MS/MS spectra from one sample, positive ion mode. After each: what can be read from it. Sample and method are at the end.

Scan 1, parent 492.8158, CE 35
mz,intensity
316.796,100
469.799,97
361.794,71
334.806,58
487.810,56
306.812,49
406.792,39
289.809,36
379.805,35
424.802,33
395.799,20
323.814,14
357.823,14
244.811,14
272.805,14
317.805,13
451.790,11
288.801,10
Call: Likely inorganic or metal-containing ion. Observed at 7.2 min.

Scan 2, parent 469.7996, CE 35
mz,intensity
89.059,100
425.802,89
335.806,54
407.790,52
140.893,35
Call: Likely inorganic or metal-containing ion. Observed at 7.3 min.

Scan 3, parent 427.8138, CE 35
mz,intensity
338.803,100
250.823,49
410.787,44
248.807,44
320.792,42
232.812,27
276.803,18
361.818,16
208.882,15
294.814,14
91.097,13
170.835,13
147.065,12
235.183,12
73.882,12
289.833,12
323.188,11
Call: Likely inorganic or metal-containing ion. Observed at 7.2 min.

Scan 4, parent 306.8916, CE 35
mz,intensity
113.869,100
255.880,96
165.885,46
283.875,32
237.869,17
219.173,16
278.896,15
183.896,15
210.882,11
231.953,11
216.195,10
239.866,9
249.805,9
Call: Likely inorganic or metal-containing ion. Observed at 7.3 min.

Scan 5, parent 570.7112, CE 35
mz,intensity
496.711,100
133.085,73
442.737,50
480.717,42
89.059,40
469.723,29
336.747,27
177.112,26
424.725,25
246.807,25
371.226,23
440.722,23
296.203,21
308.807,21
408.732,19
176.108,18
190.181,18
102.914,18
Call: Likely inorganic or metal-containing ion. Observed at 7.3 min.

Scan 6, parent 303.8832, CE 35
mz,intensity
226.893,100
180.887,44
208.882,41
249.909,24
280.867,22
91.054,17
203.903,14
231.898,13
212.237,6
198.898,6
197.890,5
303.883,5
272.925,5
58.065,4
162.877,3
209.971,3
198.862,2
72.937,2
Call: Likely inorganic or metal-containing ion. Observed at 7.3 min.

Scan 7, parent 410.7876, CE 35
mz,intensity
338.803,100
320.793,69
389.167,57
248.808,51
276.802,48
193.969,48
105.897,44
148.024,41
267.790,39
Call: Likely inorganic or metal-containing ion. Observed at 7.3 min.

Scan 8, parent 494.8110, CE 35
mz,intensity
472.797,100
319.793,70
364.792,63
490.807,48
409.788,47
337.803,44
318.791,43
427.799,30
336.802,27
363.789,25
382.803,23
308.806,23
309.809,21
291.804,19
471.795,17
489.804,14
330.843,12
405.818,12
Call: Likely inorganic or metal-containing ion. Observed at 7.2 min.

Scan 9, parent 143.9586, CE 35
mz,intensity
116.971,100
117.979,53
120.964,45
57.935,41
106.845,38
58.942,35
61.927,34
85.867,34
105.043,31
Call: Likely inorganic or metal-containing ion. Observed at 7.3 min.

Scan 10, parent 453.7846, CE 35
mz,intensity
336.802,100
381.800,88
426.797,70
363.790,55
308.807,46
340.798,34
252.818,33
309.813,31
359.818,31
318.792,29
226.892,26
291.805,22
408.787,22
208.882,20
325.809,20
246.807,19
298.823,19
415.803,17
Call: Likely inorganic or metal-containing ion. Observed at 7.3 min.

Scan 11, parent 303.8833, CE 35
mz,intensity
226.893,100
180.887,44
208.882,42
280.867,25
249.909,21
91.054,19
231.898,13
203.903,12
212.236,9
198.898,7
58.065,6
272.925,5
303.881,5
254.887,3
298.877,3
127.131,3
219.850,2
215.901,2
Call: Likely inorganic or metal-containing ion. Observed at 7.3 min.

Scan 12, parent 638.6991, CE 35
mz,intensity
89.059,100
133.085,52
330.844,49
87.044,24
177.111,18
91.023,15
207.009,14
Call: No formula scored well. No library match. The spectrum may be mixed. Observed at 7.3 min.

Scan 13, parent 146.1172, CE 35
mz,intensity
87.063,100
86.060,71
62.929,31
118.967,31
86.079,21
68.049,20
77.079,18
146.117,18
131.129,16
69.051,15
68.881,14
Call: Tentative composition C7H16NO2+. Some main peaks are unassigned, so the spectrum may be mixed. The spectrum may be mixed. Observed at 7.2 min.

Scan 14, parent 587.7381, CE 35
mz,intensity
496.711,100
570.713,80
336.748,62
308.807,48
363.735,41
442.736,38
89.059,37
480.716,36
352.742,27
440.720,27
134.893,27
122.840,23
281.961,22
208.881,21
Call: Likely inorganic or metal-containing ion. Observed at 7.3 min.

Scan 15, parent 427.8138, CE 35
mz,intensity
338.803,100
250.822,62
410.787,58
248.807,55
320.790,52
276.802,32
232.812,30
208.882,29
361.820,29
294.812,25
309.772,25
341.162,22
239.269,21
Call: Likely inorganic or metal-containing ion. Observed at 7.3 min.

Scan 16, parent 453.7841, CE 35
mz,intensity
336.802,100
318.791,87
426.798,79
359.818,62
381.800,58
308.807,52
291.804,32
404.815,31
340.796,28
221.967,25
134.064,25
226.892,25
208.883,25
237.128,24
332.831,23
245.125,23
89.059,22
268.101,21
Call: Likely inorganic or metal-containing ion. Observed at 7.3 min.

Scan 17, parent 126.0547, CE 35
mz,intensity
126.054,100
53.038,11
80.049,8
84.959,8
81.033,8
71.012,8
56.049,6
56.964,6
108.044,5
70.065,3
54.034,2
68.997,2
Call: C6H8NO2+; most likely C6H7NO2 as [M+H]+. No structure assigned. Observed at 7.2 min.
Peak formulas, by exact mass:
m/z 126.054 C6H8NO2+ precursor
m/z 108.044 C6H6NO+ loss of H2O
m/z 81.033 C5H5O+ loss of CH3NO
m/z 80.049 C5H6N+ loss of CH2O2
m/z 71.012 C3H3O2+ loss of C3H5N
m/z 70.065 C4H8N+ loss of C2O2
m/z 68.997 C3HO2+ loss of C3H7N
m/z 56.049 C3H6N+ loss of C3H2O2
m/z 54.034 C3H4N+ loss of C3H4O2
m/z 53.038 C4H5+ loss of C2H3NO2
Ranked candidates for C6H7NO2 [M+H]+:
0.05 2-methyl-4H-1,4-oxazepin-5-one, CC1=CNC(=O)C=CO1
0.04 5-hydroxy-2-methyl-3H-pyridin-4-one, CC1=NC=C(O)C(=O)C1
0.03 5-hydroxy-6-methyl-3H-pyridin-4-one, CC1=C(O)C(=O)CC=N1
0.88 other

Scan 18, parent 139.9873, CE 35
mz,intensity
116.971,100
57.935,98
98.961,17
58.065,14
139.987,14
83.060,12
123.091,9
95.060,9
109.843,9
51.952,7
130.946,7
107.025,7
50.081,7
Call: Likely inorganic or metal-containing ion. Observed at 7.3 min.

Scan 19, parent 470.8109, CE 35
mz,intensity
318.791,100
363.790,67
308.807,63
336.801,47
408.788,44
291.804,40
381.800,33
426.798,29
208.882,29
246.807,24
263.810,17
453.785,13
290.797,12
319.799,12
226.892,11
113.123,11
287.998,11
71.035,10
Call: Likely inorganic or metal-containing ion. Observed at 7.3 min.

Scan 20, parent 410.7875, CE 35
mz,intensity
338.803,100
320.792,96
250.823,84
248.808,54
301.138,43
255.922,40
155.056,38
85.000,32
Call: Likely inorganic or metal-containing ion. This scan alone may not settle the call. Observed at 7.2 min.

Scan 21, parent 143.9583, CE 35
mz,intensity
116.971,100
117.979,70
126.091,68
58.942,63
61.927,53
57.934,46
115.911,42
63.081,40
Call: Likely inorganic or metal-containing ion. Observed at 7.3 min.

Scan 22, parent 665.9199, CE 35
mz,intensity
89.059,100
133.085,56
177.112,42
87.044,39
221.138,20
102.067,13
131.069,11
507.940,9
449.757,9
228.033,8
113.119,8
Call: No formula scored well. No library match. The spectrum may be mixed. Observed at 7.3 min.

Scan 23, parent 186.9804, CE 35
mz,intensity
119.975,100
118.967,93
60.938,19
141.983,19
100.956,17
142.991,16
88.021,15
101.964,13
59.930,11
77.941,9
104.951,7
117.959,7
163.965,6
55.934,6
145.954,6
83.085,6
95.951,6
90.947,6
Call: Likely inorganic or metal-containing ion. Observed at 7.3 min.

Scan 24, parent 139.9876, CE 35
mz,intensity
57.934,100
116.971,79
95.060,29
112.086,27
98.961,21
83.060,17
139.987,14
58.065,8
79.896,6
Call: Likely inorganic or metal-containing ion. Observed at 7.2 min.

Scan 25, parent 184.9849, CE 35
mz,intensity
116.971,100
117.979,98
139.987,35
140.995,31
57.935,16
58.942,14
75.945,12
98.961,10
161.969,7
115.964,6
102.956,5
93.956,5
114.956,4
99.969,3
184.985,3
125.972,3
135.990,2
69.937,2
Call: Likely inorganic or metal-containing ion. Observed at 7.3 min.

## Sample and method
Organism or sample type: Homo sapiens
MS platform: Obitrap ID-X Tribrid
Study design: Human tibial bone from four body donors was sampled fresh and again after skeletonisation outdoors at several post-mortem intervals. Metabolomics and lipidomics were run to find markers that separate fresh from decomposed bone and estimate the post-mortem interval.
This injection: decomposition stage: Skeletonised; material: tibial bone; clinical group: deceased body donor; time: 219 days post-mortem; method: HILIC, positive ESI, metabolomics
Study: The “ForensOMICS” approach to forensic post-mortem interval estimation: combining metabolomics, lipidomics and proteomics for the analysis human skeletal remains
